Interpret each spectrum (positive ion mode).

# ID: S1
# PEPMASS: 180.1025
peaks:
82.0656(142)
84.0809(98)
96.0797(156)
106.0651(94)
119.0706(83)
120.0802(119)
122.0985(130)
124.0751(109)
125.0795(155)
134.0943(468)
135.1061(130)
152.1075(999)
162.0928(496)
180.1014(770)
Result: C10H14NO2+; most likely C10H13NO2 as [M+H]+. No structure assigned. This scan alone may not settle the call. Elutes at 146 s.
Peak formulas, by exact mass: 180.1014: C10H14NO2+ precursor; 162.0928: C10H12NO+ (H2O lost); 152.1075: C9H14NO+ (CO lost); 124.0751: C7H10NO+ (C3H4O lost); 120.0802: C8H10N+ (C2H4O2 lost); 106.0651: C7H8N+ (C3H6O2 lost); 96.0797: C6H10N+ (C4H4O2 lost); 84.0809: C5H10N+ (C5H4O2 lost); 82.0656: C5H8N+ (C5H6O2 lost)

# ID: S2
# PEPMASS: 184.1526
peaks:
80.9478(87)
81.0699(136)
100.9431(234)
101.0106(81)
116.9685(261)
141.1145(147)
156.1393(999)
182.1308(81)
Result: Likely inorganic or metal-containing ion. This scan alone may not settle the call. Elutes at 164 s.

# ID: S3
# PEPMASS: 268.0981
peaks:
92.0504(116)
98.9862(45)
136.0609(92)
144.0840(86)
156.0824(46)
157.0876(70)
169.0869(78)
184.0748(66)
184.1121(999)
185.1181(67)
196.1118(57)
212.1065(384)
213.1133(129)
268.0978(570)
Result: Ion formula C16H14NO3+; adduct and structure open. Likely class: Coumarins and derivatives. This scan alone may not settle the call. Elutes at 178 s.
Chance of each structure for C16H15NO4 [M+H-H2O]+: 0.30 Coumarin 343, O=C(O)c1cc2cc3c4c(c2oc1=O)CCCN4CCC3; 0.70 not listed
Peak formulas, by exact mass: 268.0978: C16H14NO3+ precursor; 212.1065: C14H14NO+ (C2O2 lost); 196.1118: C14H14N+ (C2O3 lost); 184.1121: C13H14N+ (C3O3 lost); 184.0748: C12H10NO+ (C4H4O2 lost); 156.0824: C11H10N+ (C5H4O3 lost); 92.0504: C6H6N+ (C10H8O3 lost)

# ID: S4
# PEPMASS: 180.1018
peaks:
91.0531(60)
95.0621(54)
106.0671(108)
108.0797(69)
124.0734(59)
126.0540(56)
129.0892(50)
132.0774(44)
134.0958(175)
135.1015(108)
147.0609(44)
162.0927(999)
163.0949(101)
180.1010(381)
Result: C10H14NO2+; most likely C10H13NO2 as [M+H]+. No structure assigned. This scan alone may not settle the call. Elutes at 154 s.
Chance of each structure for C10H13NO2 [M+H]+: 0.14 fusaric acid, CCCCc1ccc(C(=O)O)nc1; 0.86 not listed
Peak formulas, by exact mass: 180.1010: C10H14NO2+ precursor; 162.0927: C10H12NO+ (H2O lost); 134.0958: C9H12N+ (CH2O2 lost); 126.0540: C6H8NO2+ (C4H6 lost); 108.0797: C7H10N+ (C3H4O2 lost); 91.0531: C7H7+ (C3H7NO2 lost)

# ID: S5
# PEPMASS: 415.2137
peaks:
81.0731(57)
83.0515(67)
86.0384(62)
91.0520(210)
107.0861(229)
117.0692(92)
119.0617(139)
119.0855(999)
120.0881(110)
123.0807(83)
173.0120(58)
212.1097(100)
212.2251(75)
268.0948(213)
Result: Ion formula probably C24H31O6+. Elutes at 195 s.
Peak formulas, by exact mass: 123.0807: C8H11O+; 119.0855: C9H11+; 117.0692: C9H9+; 107.0861: C8H11+

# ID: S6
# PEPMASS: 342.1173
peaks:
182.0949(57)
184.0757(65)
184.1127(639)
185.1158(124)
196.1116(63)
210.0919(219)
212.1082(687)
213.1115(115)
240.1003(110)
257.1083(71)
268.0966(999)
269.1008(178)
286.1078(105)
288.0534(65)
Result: Candidate ion formulas, none certain: C15H20NO8+ (84% of fragment height). Assuming C15H20NO8+: fragments: 212.1082 C14H14NO+, 210.0919 C14H12NO+, 196.1116 C14H14N+, 184.1127 C13H14N+, 184.0757 C12H10NO+, 182.0949 C13H12N+. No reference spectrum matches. Elutes at 188 s.

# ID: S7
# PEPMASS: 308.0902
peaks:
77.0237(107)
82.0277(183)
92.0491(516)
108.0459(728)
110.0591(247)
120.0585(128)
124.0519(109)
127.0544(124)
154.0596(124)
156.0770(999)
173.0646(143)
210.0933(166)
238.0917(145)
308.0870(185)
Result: Tentatively Coumarin 343, O=C(O)c1cc2cc3c4c(c2oc1=O)CCCN4CCC3 (C16H15NO4, [M+Na]+). Another ion of the same compound would help confirm this. Elutes at 181 s.
Peak formulas, by exact mass: 308.0870: C16H15NNaO4+ precursor; 210.0933: C14H12NO+ (C2H3NaO3 lost); 156.0770: C9H11NNa+ (C7H4O4 lost); 127.0544: C10H7+ (C6H8NNaO4 lost); 108.0459: C6H6NO+; 92.0491: C6H6N+; 77.0237: C2H5O3+

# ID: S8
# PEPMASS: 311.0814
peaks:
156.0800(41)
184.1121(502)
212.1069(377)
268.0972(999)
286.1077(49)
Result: Ion formula probably C12H15N4O4S+. Some main peaks are unassigned, so the spectrum may be mixed. Elutes at 193 s.

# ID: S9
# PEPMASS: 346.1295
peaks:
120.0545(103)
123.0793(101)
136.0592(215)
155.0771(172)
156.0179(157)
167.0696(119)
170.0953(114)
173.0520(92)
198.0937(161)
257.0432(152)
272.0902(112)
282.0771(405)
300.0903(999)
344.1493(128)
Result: Ion formula probably C18H20NO6+. Some main peaks are unassigned, so the spectrum may be mixed. Elutes at 157 s.

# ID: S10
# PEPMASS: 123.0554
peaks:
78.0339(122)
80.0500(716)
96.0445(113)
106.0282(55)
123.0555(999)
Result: [M+H]+ of C6H6N2O, probably Nicotinamide, NC(=O)c1cccnc1. Likely class: Pyridines and derivatives. Elutes at 176 s.
Chance of each structure for C6H6N2O [M+H]+: 0.90 Nicotinamide, NC(=O)c1cccnc1; 0.10 not listed
Peak formulas, by exact mass: 123.0555: C6H7N2O+ precursor; 106.0282: C6H4NO+ (NH3 lost); 96.0445: C5H6NO+ (HCN lost); 80.0500: C5H6N+ (HNCO lost); 78.0339: C5H4N+ (CH3NO lost)

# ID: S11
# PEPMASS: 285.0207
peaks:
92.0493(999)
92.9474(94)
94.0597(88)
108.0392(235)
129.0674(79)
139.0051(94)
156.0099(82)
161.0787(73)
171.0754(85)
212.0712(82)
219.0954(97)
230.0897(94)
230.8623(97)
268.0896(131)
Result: Likely Sulfachloropyridazine, Nc1ccc(S(=O)(=O)Nc2ccc(Cl)nn2)cc1 or a close isomer (C10H9ClN4O2S, [M+H]+). Likely class: Benzene and substituted derivatives. Elutes at 193 s.
Chance of each structure for C10H9ClN4O2S [M+H]+: 0.30 Sulfaclozine, Nc1ccc(S(=O)(=O)Nc2cncc(Cl)n2)cc1; 0.13 Sulfachloropyridazine, Nc1ccc(S(=O)(=O)Nc2ccc(Cl)nn2)cc1; 0.57 not listed
Peak formulas, by exact mass: 139.0051: C6H4ClN2+ (C4H6N2O2S lost); 92.0493: C6H6N+ (C4H4ClN3O2S lost)

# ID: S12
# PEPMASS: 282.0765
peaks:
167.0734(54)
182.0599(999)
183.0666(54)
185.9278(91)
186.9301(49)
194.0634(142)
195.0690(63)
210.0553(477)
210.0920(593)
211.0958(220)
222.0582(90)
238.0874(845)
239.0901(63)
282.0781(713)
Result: Ion formula probably C16H12NO4+. This scan alone may not settle the call. Elutes at 137 s.
Peak formulas, by exact mass: 282.0781: C16H12NO4+ precursor; 238.0874: C15H12NO2+ (CO2 lost); 210.0920: C14H12NO+ (C2O3 lost); 210.0553: C13H8NO2+ (C3H4O2 lost); 182.0599: C12H8NO+ (C4H4O3 lost)

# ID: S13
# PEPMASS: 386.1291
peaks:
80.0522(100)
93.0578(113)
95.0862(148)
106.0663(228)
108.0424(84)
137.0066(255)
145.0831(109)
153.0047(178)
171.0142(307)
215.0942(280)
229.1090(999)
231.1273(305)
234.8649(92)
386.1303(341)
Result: C18H20N5O3S+; most likely C18H19N5O3S as [M+H]+. No structure assigned. This scan alone may not settle the call. Elutes at 183 s.
Chance of each structure for C18H19N5O3S [M+H]+: 0.13 COc1ccc(C)c(Nc2nccnc2NS(=O)(=O)c2cccc(N)c2)c1; 0.87 not listed
Peak formulas, by exact mass: 386.1303: C18H20N5O3S+ precursor; 229.1090: C12H13N4O+ (C6H7NO2S lost); 153.0047: C4HN4O3+; 137.0066: C7H5OS+; 106.0663: C7H8N+; 95.0862: C7H11+

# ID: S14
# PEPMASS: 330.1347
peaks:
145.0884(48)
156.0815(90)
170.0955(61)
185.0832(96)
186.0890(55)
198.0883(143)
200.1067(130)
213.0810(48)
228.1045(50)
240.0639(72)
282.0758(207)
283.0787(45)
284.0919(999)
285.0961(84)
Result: C18H20NO5+; most likely C18H19NO5 as [M+H]+. No structure assigned. Elutes at 170 s.
Peak formulas, by exact mass: 284.0919: C16H14NO4+ (C2H6O lost); 282.0758: C16H12NO4+ (C2H8O lost); 240.0639: C14H10NO3+ (C4H10O2 lost); 200.1067: C13H14NO+ (C5H6O4 lost); 170.0955: C12H12N+ (C6H8O5 lost); 156.0815: C11H10N+ (C7H10O5 lost)

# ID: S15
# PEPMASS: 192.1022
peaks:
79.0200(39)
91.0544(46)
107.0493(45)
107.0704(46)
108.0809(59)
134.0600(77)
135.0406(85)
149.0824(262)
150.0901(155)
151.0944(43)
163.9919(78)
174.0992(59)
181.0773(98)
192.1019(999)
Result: Ion formula C11H14NO2+; adduct and structure open. This scan alone may not settle the call. Elutes at 151 s.
Peak formulas, by exact mass: 192.1019: C11H14NO2+ precursor; 150.0901: C9H12NO+ (C2H2O lost); 134.0600: C8H8NO+ (C3H6O lost); 108.0809: C7H10N+ (C4H4O2 lost); 107.0493: C7H7O+ (C4H7NO lost); 91.0544: C7H7+ (C4H7NO2 lost)

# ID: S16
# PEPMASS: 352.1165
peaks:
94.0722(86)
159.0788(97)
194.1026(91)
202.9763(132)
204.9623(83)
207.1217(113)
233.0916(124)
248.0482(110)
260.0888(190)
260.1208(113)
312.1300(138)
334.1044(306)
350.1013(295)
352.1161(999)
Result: Ion formula probably C18H19NNaO5+. Another ion of the same compound would help confirm this. Elutes at 169 s.

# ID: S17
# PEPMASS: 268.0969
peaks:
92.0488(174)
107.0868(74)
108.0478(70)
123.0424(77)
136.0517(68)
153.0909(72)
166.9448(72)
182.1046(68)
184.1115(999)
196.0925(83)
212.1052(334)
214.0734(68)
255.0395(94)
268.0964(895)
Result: Ion formula probably C16H14NO3+. Elutes at 182 s.
Chance of each structure for C16H15NO4 [M+H-H2O]+: 0.30 Coumarin 343, O=C(O)c1cc2cc3c4c(c2oc1=O)CCCN4CCC3; 0.70 not listed
Peak formulas, by exact mass: 268.0964: C16H14NO3+ precursor; 212.1052: C14H14NO+ (C2O2 lost); 184.1115: C13H14N+ (C3O3 lost); 92.0488: C6H6N+ (C10H8O3 lost)

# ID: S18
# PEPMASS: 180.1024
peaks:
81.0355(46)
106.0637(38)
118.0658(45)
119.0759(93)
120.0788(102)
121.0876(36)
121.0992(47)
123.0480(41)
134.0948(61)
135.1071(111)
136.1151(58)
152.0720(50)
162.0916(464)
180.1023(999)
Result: C10H14NO2+; most likely C10H13NO2 as [M+H]+. No structure assigned. This scan alone may not settle the call. Elutes at 152 s.
Chance of each structure for C10H13NO2 [M+H]+: 0.12 fusaric acid, CCCCc1ccc(C(=O)O)nc1; 0.03 CCC1CCc2cc(C(=O)O)[nH]c21; 0.85 not listed
Peak formulas, by exact mass: 180.1023: C10H14NO2+ precursor; 162.0916: C10H12NO+ (H2O lost); 152.0720: C8H10NO2+ (C2H4 lost); 118.0658: C8H8N+ (C2H6O2 lost); 106.0637: C7H8N+ (C3H6O2 lost)

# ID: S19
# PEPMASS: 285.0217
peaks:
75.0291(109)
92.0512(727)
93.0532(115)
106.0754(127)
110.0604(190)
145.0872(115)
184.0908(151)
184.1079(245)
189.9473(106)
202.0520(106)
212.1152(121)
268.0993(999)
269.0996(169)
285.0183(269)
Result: Ion formula probably C10H10ClN4O2S+. Some main peaks are unassigned, so the spectrum may be mixed. Elutes at 187 s.

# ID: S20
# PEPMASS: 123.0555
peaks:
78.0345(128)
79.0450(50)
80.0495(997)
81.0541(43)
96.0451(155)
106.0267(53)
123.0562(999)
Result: [M+H]+ of C6H6N2O, probably Nicotinamide, NC(=O)c1cccnc1. Likely class: Pyridines and derivatives. Elutes at 161 s.
Chance of each structure for C6H6N2O [M+H]+: 0.90 Nicotinamide, NC(=O)c1cccnc1; 0.10 not listed
Peak formulas, by exact mass: 123.0562: C6H7N2O+ precursor; 96.0451: C5H6NO+ (HCN lost); 80.0495: C5H6N+ (HNCO lost); 78.0345: C5H4N+ (CH3NO lost)

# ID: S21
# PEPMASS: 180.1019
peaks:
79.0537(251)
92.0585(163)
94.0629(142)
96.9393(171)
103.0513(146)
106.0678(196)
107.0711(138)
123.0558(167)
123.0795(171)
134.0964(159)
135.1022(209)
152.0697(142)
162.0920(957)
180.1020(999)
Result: C10H14NO2+; most likely C10H13NO2 as [M+H]+. No structure assigned. Elutes at 155 s.

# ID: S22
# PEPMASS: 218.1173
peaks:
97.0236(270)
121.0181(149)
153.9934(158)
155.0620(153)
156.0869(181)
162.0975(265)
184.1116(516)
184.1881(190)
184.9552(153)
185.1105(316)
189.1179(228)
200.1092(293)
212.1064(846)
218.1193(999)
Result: Ion formula C13H16NO2+; adduct and structure open. This scan alone may not settle the call. Some main peaks are unassigned, so the spectrum may be mixed. Elutes at 192 s.

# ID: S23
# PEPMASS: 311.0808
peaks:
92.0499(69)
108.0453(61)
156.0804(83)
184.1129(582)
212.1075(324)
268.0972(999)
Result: Ion formula probably C12H15N4O4S+. Some main peaks are unassigned, so the spectrum may be mixed. Elutes at 196 s.

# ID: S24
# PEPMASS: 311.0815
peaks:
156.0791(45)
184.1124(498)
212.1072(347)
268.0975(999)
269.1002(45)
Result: Ion formula probably C12H15N4O4S+. Some main peaks are unassigned, so the spectrum may be mixed. Elutes at 195 s.

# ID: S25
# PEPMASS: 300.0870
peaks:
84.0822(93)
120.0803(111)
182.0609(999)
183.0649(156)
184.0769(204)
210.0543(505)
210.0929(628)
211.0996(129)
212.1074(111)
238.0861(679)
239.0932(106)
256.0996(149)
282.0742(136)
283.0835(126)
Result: C16H14NO5+; most likely C16H13NO5 as [M+H]+. No structure assigned. This scan alone may not settle the call. Elutes at 139 s.
Peak formulas, by exact mass: 282.0742: C16H12NO4+ (H2O lost); 256.0996: C15H14NO3+ (CO2 lost); 238.0861: C15H12NO2+ (CH2O3 lost); 212.1074: C14H14NO+ (C2O4 lost); 210.0929: C14H12NO+ (C2H2O4 lost); 210.0543: C13H8NO2+ (C3H6O3 lost); 184.0769: C12H10NO+ (C4H4O4 lost); 182.0609: C12H8NO+ (C4H6O4 lost); 120.0803: C8H10N+ (C8H4O5 lost)

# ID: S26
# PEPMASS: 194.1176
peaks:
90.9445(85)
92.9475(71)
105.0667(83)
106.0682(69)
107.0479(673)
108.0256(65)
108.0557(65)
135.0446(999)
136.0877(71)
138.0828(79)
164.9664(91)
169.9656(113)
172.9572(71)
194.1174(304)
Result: Ion formula C11H16NO2+; adduct and structure open. This scan alone may not settle the call. Elutes at 138 s.
Chance of each structure: 0.13 (4-carboxyphenyl)methyl-trimethylazanium, C[N+](C)(C)Cc1ccc(C(=O)O)cc1 as [M]+; 0.03 2-phenyl-2-(trimethylazaniumyl)acetate, C[N+](C)(C)C(C(=O)[O-])c1ccccc1 as [M+H]+; 0.03 C[N+](C)(C)CC(=O)c1ccc(O)cc1 as [M]+ (in silico); 0.81 not listed
Peak formulas, by exact mass: 194.1174: C11H16NO2+ precursor; 135.0446: C8H7O2+ (C3H9N lost); 107.0479: C7H7O+ (C4H9NO lost)

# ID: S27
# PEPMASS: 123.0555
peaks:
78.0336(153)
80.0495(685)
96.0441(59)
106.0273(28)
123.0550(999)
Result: [M+H]+ of C6H6N2O, probably Nicotinamide, NC(=O)c1cccnc1. Likely class: Pyridines and derivatives. Elutes at 177 s.
Chance of each structure for C6H6N2O [M+H]+: 0.90 Nicotinamide, NC(=O)c1cccnc1; 0.10 not listed
Peak formulas, by exact mass: 123.0550: C6H7N2O+ precursor; 106.0273: C6H4NO+ (NH3 lost); 96.0441: C5H6NO+ (HCN lost); 80.0495: C5H6N+ (HNCO lost); 78.0336: C5H4N+ (CH3NO lost)

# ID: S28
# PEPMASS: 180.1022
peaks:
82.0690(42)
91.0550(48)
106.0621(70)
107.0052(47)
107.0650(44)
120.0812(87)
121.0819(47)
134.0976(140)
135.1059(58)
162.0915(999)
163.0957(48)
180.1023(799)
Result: C10H14NO2+; most likely C10H13NO2 as [M+H]+. No structure assigned. Elutes at 153 s.
Peak formulas, by exact mass: 180.1023: C10H14NO2+ precursor; 162.0915: C10H12NO+ (H2O lost); 134.0976: C9H12N+ (CH2O2 lost); 120.0812: C8H10N+ (C2H4O2 lost); 91.0550: C7H7+ (C3H7NO2 lost)

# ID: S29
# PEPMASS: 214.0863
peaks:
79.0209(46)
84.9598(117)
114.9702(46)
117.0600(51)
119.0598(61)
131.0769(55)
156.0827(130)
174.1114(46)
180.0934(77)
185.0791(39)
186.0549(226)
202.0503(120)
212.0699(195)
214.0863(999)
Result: Ion formula probably C11H13NNaO2+. Another ion of the same compound would help confirm this. Elutes at 141 s.

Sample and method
MS platform: maXis
Study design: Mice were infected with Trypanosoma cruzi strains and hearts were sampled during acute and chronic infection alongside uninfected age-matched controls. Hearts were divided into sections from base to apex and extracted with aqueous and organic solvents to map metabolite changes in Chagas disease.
Run type: blank
Dataset: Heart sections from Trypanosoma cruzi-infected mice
